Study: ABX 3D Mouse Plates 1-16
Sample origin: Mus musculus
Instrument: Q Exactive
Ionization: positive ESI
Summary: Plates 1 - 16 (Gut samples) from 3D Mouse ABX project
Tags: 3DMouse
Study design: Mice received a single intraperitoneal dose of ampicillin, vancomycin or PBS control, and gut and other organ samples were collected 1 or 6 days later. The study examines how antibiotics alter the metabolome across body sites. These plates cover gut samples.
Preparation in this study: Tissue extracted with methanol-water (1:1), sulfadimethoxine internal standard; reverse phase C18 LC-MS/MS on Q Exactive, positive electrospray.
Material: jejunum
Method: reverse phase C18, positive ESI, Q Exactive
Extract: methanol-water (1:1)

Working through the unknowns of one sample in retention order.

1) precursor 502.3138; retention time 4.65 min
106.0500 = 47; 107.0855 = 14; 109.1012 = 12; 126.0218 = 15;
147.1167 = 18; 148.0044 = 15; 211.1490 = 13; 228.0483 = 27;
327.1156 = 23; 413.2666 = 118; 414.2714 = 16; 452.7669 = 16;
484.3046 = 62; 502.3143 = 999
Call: C27H45NNaO6+; most likely C27H45NO6 as [M+Na]+. No structure assigned. Class: Steroids and steroid derivatives. (p = 0.73).
Chance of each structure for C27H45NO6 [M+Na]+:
  Ala-CA, CC(NC(=O)CCC(C)C1CCC2C3C(O)CC4CC(O)CCC4(C)C3CC(O)C12C)C(=O)O: 8%
  CCNC(=O)CCC(C)C1CCC2C3C(O)CC4CC(O)(C(=O)O)CCC4(C)C3CC(O)C12C: 4%
  COC(=O)CNC(=O)CCC(C)C1CCC2C3C(O)CC4CC(O)CCC4(C)C3CC(O)C12C (in silico): 3%
  other: 85%
Peak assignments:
  106.0500 = C3H8NO3+
  107.0855 = C8H11+
  109.1012 = C8H13+
  147.1167 = C11H15+
  211.1490 = C16H19+
  228.0483 = C7H11NNaO6+
  413.2666 = C24H38NaO4+ (C3H7NO2 lost)
  484.3046 = C27H43NNaO5+ (H2O lost)
  502.3143 = precursor

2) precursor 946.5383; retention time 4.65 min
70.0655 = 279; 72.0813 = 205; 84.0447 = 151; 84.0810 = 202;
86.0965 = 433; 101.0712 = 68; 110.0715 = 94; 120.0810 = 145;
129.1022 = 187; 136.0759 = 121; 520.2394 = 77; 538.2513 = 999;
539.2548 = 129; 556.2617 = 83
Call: Fragments with one fitting formula: 136.0759 C8H10NO+, 120.0810 C8H10N+, 110.0715 C5H8N3+, 101.0712 C4H9N2O+, 86.0965 C5H12N+, 84.0810 C5H10N+, 84.0447 C4H6NO+, 72.0813 C4H10N+, 70.0655 C4H8N+. No formula scored well. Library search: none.

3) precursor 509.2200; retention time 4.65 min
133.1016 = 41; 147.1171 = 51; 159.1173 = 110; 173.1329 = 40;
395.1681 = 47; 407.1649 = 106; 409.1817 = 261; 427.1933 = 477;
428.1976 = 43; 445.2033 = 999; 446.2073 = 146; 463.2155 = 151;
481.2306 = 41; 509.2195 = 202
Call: Neutral losses: CH2O2 to 463.2155, CH2O2 + H2O to 445.2033. Fragments with one fitting formula: 159.1173 C12H15+, 147.1171 C11H15+. No formula scored well. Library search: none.

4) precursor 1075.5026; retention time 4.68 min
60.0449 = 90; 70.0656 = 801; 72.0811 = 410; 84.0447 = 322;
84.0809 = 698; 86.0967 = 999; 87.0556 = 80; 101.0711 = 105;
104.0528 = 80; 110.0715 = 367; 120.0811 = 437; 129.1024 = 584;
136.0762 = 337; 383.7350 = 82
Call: Fragments with one fitting formula: 136.0762 C8H10NO+, 120.0811 C8H10N+, 110.0715 C5H8N3+, 101.0711 C4H9N2O+, 87.0556 C3H7N2O+, 86.0967 C5H12N+, 84.0809 C5H10N+, 84.0447 C4H6NO+, 72.0811 C4H10N+, 70.0656 C4H8N+, 60.0449 C2H6NO+. No formula scored well. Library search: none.

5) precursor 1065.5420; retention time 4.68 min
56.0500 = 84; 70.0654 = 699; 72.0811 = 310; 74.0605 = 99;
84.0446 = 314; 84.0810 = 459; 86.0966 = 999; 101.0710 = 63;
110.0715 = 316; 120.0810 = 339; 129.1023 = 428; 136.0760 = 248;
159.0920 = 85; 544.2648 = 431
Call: Fragments with one fitting formula: 159.0920 C10H11N2+, 136.0760 C8H10NO+, 120.0810 C8H10N+, 110.0715 C5H8N3+, 101.0710 C4H9N2O+, 86.0966 C5H12N+, 84.0810 C5H10N+, 84.0446 C4H6NO+, 74.0605 C3H8NO+, 72.0811 C4H10N+, 70.0654 C4H8N+, 56.0500 C3H6N+. No formula scored well. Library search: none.

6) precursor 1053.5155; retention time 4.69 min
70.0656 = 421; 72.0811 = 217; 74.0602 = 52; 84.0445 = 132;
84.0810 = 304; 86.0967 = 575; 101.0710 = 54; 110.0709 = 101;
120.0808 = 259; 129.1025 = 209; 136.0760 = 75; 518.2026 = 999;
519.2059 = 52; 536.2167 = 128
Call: Fragments with one fitting formula: 136.0760 C8H10NO+, 120.0808 C8H10N+, 110.0709 C5H8N3+, 101.0710 C4H9N2O+, 86.0967 C5H12N+, 84.0810 C5H10N+, 84.0445 C4H6NO+, 74.0602 C3H8NO+, 72.0811 C4H10N+, 70.0656 C4H8N+. No formula scored well. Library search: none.

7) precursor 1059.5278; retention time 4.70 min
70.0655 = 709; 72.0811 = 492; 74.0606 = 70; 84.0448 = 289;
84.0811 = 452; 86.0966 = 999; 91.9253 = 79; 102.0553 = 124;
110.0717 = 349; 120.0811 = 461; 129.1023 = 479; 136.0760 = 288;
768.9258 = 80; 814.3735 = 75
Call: Fragments with one fitting formula: 136.0760 C8H10NO+, 120.0811 C8H10N+, 110.0717 C5H8N3+, 102.0553 C4H8NO2+, 86.0966 C5H12N+, 84.0811 C5H10N+, 84.0448 C4H6NO+, 74.0606 C3H8NO+, 72.0811 C4H10N+, 70.0655 C4H8N+. No formula scored well. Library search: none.

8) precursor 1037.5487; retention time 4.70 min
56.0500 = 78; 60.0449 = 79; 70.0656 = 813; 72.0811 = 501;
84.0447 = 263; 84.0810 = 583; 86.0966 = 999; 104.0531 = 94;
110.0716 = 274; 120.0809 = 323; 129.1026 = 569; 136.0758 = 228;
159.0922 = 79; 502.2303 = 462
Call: Fragments with one fitting formula: 159.0922 C10H11N2+, 136.0758 C8H10NO+, 120.0809 C8H10N+, 110.0716 C5H8N3+, 86.0966 C5H12N+, 84.0810 C5H10N+, 84.0447 C4H6NO+, 72.0811 C4H10N+, 70.0656 C4H8N+, 60.0449 C2H6NO+, 56.0500 C3H6N+. No formula scored well. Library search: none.

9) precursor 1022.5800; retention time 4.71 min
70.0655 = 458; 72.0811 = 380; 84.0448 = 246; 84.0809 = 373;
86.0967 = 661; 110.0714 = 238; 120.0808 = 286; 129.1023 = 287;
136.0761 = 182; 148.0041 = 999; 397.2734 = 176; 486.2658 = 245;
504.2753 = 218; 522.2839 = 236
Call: Fragments with one fitting formula: 136.0761 C8H10NO+, 120.0808 C8H10N+, 110.0714 C5H8N3+, 86.0967 C5H12N+, 84.0809 C5H10N+, 84.0448 C4H6NO+, 72.0811 C4H10N+, 70.0655 C4H8N+. No formula scored well. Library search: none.

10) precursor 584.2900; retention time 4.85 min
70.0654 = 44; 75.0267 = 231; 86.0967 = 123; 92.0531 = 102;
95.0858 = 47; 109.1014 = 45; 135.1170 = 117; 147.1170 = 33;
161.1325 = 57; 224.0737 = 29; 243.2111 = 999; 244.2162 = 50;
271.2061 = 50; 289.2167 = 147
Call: Fragments with one fitting formula: 161.1325 C12H17+, 135.1170 C10H15+, 86.0967 C5H12N+. Tentative formulas, best first: C29H46NO9S+ (score 0.25, explains 87%). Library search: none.

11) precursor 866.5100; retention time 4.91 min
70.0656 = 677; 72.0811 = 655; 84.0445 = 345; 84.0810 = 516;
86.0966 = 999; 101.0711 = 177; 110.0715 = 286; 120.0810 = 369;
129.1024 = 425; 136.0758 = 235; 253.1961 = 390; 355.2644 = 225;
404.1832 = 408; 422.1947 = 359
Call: Fragments with one fitting formula: 136.0758 C8H10NO+, 120.0810 C8H10N+, 110.0715 C5H8N3+, 101.0711 C4H9N2O+, 86.0966 C5H12N+, 84.0810 C5H10N+, 84.0445 C4H6NO+, 72.0811 C4H10N+, 70.0656 C4H8N+. No formula scored well. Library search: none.

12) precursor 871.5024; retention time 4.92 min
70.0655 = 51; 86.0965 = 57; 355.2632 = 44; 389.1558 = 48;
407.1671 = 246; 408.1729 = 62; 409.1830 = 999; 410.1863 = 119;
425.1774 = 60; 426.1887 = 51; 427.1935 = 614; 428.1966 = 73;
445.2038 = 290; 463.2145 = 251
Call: Fragments with one fitting formula: 86.0965 C5H12N+, 70.0655 C4H8N+. No formula scored well. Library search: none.

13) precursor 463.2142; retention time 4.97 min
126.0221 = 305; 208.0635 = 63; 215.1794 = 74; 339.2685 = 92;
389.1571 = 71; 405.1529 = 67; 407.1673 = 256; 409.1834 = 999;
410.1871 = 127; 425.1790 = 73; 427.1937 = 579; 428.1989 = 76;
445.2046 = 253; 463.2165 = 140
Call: Neutral losses: H2O to 445.2046, 2 H2O to 427.1937, 3 H2O to 409.1834. No formula scored well. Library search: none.

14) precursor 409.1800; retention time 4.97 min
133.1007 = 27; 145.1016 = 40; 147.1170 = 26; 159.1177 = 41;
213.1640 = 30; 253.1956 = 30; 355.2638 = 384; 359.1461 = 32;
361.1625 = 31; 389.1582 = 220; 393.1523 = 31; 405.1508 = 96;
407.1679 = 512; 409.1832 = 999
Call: Fragments with one fitting formula: 159.1177 C12H15+, 147.1170 C11H15+, 145.1016 C11H13+, 133.1007 C10H13+. No formula scored well. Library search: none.

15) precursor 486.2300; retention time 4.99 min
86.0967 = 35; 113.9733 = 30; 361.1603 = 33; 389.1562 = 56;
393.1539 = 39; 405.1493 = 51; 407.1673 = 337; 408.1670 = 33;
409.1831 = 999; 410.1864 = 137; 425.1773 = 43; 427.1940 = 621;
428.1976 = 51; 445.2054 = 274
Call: Tentative formulas, best first: C18H36N3O12+ (score 0.27, explains 68%). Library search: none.
